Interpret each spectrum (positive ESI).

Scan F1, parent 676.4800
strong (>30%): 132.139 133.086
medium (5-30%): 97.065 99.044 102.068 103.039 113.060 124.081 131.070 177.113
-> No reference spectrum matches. Tentative formulas, best first: C39H66NO8+, score 0.78. The first would be C39H65NO8 as [M+H]+. Assuming C39H66NO8+: main product ions: 132.139 C7H18NO+, 131.070 C6H11O3+, 113.060 C6H9O2+, 103.039 C4H7O3+, 99.044 C5H7O2+, 97.065 C6H9O+. RT = 5.1 min

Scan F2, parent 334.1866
strong (>30%): 97.065 [C6H9O+] 99.044 [C5H7O2+] 101.059 [C5H9O2+] 109.065 [C7H9O+] 113.060 [C6H9O2+] 115.076 [C6H11O2+] 123.081 [C8H11O+] 131.070 [C6H11O3+] 169.086 [C9H13O3+] 215.129 [C11H19O4+]
-> Ion formula C15H28NO7+; adduct and structure open. This scan alone may not settle the call. (p = 0.94). RT = 5.4 min

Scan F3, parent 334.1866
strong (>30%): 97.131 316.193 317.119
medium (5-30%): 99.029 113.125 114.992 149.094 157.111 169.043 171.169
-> Ion formula C15H28NO7+; adduct and structure open. This scan alone may not settle the call. Some main peaks are unassigned, so the spectrum may be mixed. RT = 5.4 min

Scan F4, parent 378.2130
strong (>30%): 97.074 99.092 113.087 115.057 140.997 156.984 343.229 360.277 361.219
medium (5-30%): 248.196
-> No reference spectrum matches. Formula: undetermined. Fragments with one fitting formula: 99.092 C5H11N2+. RT = 5.3 min

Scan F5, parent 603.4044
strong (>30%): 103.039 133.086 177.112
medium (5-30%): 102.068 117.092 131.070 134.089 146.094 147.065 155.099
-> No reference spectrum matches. Tentative formulas, best first: C39H55O5+, score 0.58. The first would be C39H54O5 as [M+H]+. Assuming C39H55O5+: fragment formulas: 147.065 C6H11O4+, 131.070 C6H11O3+, 117.092 C6H13O2+, 103.039 C4H7O3+. RT = 5.1 min

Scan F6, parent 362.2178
strong (>30%): 97.065 [C6H9O+] 99.044 [C5H7O2+] 101.060 [C5H9O2+] 113.060 [C6H9O2+] 115.075 [C6H11O2+] 123.080 [C8H11O+]
medium (5-30%): 111.081 [C7H11O+] 131.070 [C6H11O3+] 141.091 [C8H13O2+] 157.086 [C8H13O3+]
-> Ion C17H32NO7+, likely [M+NH4]+ of C17H28O7; structure open. (p = 0.79). RT = 5.2 min

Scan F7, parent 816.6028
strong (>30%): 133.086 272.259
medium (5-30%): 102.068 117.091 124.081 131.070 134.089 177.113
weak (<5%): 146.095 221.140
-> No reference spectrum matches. Formula: undetermined. Fragments with one fitting formula: 133.086 C6H13O3+, 117.091 C6H13O2+. Commonly read as 133.086 (polyethylene glycol unit), though other structures fit. RT = 5.5 min

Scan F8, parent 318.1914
strong (>30%): 97.065 [C6H9O+] 99.044 [C5H7O2+] 115.076 [C6H11O2+] 157.086 [C8H13O3+]
medium (5-30%): 95.086 [C7H11+] 101.060 [C5H9O2+] 113.060 [C6H9O2+] 123.081 [C8H11O+] 141.091 [C8H13O2+] 318.193 [C15H28NO6+ (precursor)]
-> Ion C15H28NO6+, likely [M+NH4]+ of C15H24O6; structure open. (p = 0.88). RT = 5.2 min.
Possible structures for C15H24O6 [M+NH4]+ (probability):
CC=COC1C(C2COC(C)(C)O2)OC2OC(C)(C)OC21: 11%
something else: 89%

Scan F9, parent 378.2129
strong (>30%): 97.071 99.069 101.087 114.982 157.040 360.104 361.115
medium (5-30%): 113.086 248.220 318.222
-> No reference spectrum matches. Formula: undetermined. RT = 5.6 min

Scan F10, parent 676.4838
strong (>30%): 103.039 [C4H7O3+] 132.139 133.086 [C6H13O3+]
medium (5-30%): 97.065 [C6H9O+] 102.068 113.060 [C6H9O2+] 124.081 131.071 [C6H11O3+] 177.113 [C8H17O4+]
weak (<5%): 99.044 [C5H7O2+]
-> Best ion formula, uncertain: C32H70NO13+. The call may need more than this one scan. (p = 0.50). RT = 5.3 min

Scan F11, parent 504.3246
strong (>30%): 375.173 [C21H28O4P+] 431.236 [C25H36O4P+]
medium (5-30%): 319.110 [C17H20O4P+] 487.298 [C29H44O4P+]
-> Best ion formula, uncertain: C29H47NO4P+. (p = 0.59). RT = 5.2 min.
Possible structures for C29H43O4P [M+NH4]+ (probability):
CC(C)(C)c1cc2c(c(C(C)(C)C)c1)OP(=O)(O)Oc1c(cc(C(C)(C)C)cc1C(C)(C)C)C2: 47%
something else: 53%

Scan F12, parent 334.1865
strong (>30%): 97.065 [C6H9O+] 99.044 [C5H7O2+] 101.059 [C5H9O2+] 109.065 [C7H9O+] 113.060 [C6H9O2+] 115.076 [C6H11O2+] 123.081 [C8H11O+] 131.071 [C6H11O3+] 169.086 [C9H13O3+]
medium (5-30%): 111.044 [C6H7O2+]
-> Ion C15H28NO7+, likely [M+NH4]+ of C15H24O7; structure open. This scan alone may not settle the call. (p = 0.75). RT = 5.2 min

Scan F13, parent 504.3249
strong (>30%): 375.173 [C21H28O4P+] 431.236 [C25H36O4P+]
medium (5-30%): 319.110 [C17H20O4P+] 487.298 [C29H44O4P+]
-> Best ion formula, uncertain: C29H47NO4P+. (p = 0.59). RT = 5.4 min.
Possible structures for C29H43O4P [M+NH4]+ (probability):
CC(C)(C)c1cc2c(c(C(C)(C)C)c1)OP(=O)(O)Oc1c(cc(C(C)(C)C)cc1C(C)(C)C)C2: 47%
something else: 53%

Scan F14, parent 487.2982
strong (>30%): 375.173 [C21H28O4P+]
medium (5-30%): 319.110 [C17H20O4P+] 431.236 [C25H36O4P+]
-> [M+H]+ of C29H43O4P; best candidate, uncertain: CC(C)(C)c1cc2c(c(C(C)(C)C)c1)OP(=O)(O)Oc1c(cc(C(C)(C)C)cc1C(C)(C)C)C2. (p = 0.54). RT = 5.3 min.
Possible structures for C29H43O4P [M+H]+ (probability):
CC(C)(C)c1cc2c(c(C(C)(C)C)c1)OP(=O)(O)Oc1c(cc(C(C)(C)C)cc1C(C)(C)C)C2: 54%
CC(C)(C)c1ccc2c(C(C)(C)C)c1Cc1c(C(C)(C)C)ccc(c1C(C)(C)C)OP(=O)(O)O2: 4%
COP1(=O)Oc2c(cc(C(C)(C)C)cc2C(C)(C)C)-c2cc(C(C)(C)C)cc(C(C)(C)C)c2O1: 4%
CC(C)(C)c1cc2c(c(C(C)(C)C)c1)Cc1c(cc(C(C)(C)C)cc1C(C)(C)C)OP(=O)(O)O2: 4%
something else: 34%

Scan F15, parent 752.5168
strong (>30%): 133.086 [C6H13O3+] 233.191 [C16H25O+] 277.217 [C18H29O2+]
medium (5-30%): 121.065 [C8H9O+] 131.071 [C6H11O3+] 147.081 [C10H11O+] 149.096 [C10H13O+] 165.091 [C10H13O2+] 175.097 [C8H15O4+] 177.113 [C8H17O4+]
-> Tentatively CC(C)(C)CC(C)(C)c1ccc(OCCOCCOCCOCCOCCOCCOCCOCCOCCOCCOCCOCCO)cc1 or a related isomer (C38H70O13, [M+NH4]+). (p = 0.51). RT = 5.7 min.
Possible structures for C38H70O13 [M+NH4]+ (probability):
CC(C)(C)CC(C)(C)c1ccc(OCCOCCOCCOCCOCCOCCOCCOCCOCCOCCOCCOCCO)cc1: 42%
CCCCCCCCc1ccc(OCCOCCOCCOCCOCCOCCOCCOCCOCCOCCOCCOCCO)cc1: 17%
something else: 41%

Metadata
MS platform: LTQ Velos ETD
Preparation in this study: Plasma extracted with MPLEx (chloroform/methanol 2:1); lipids analysed by UPLC CSH column, ESI positive mode, Velos-ETD Orbitrap with HCD/CID fragmentation.
Method: LC-MS/MS lipidomics, positive mode
Run type: pooled QC
Data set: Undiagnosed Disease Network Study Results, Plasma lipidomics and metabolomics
